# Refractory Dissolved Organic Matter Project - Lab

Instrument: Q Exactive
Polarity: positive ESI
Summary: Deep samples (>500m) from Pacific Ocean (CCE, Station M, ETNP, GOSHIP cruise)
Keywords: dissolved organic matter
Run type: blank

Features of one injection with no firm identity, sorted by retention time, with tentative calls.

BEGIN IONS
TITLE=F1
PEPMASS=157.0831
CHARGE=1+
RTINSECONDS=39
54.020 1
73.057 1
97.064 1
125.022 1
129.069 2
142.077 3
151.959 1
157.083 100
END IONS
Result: By mass alone: 97.064 C6H9O+. Formula: undetermined. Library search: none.

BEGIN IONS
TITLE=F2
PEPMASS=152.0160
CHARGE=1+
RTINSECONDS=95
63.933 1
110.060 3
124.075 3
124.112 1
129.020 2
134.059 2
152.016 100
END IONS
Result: Ion formula probably C7H6NOS+.

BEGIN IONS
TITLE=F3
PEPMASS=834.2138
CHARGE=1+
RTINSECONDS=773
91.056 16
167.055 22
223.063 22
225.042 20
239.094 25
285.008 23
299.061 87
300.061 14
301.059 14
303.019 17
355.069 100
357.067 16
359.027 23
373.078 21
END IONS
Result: Likely siloxane background ion.

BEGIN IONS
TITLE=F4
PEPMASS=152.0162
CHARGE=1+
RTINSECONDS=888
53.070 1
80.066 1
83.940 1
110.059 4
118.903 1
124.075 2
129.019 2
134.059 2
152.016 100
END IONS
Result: Ion formula probably C7H6NOS+.
